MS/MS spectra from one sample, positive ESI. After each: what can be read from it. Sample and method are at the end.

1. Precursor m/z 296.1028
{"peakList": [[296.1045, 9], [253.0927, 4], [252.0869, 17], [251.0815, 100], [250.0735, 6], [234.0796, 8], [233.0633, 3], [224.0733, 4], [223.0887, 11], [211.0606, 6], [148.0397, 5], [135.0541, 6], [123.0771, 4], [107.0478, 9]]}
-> Candidate ion formulas, none certain: C14H19NO4P+, score 0.08. It comes off at 118 s.

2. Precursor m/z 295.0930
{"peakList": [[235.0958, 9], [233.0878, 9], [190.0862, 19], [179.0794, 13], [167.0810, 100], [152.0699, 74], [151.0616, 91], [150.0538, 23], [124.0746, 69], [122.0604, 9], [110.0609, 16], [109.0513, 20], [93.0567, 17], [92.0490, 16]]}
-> Best ion formula, uncertain: C13H15N2O6+. (p = 0.69). It comes off at 137 s.
Possible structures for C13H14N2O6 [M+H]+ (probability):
O=C(CCCCN1C(=O)C=CC1=O)ON1C(=O)CCC1=O: 43%
COc1c(C(=O)ON2C(=O)CCC2=O)cc(C)n(C)c1=O: 12%
other: 45%
Peak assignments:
190.0862: C11H12NO2+
167.0810: C8H11N2O2+
152.0699: C8H10NO2+
151.0616: C8H9NO2+•
150.0538: C8H8NO2+
124.0746: C7H10NO+
109.0513: C6H7NO+•
93.0567: C6H7N+•
92.0490: C6H6N+

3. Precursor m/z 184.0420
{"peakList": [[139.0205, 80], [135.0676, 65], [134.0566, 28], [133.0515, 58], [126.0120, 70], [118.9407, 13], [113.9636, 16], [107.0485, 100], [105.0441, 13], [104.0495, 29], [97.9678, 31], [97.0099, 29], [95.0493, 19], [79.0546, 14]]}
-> Mass differences fit CH3NO to 139.0205. Candidate ion formulas, none certain: C8H10NO2S+, score 0.79. The first would be C8H9NO2S as [M+H]+. Assuming C8H10NO2S+: fragment formulas: 139.0205 C7H7OS+, 113.9636 C3NO2S+, 107.0485 C7H7O+, 104.0495 C7H6N+, 97.0099 C5H5S+, 95.0493 C6H7O+, 79.0546 C6H7+. It comes off at 93 s.

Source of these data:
Source: Penicillium philippinense
Acquired on: impact HD
Preparation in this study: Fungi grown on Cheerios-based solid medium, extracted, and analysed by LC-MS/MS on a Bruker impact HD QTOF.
This injection: medium: Cheerios-based medium; material: fungal culture extract
Data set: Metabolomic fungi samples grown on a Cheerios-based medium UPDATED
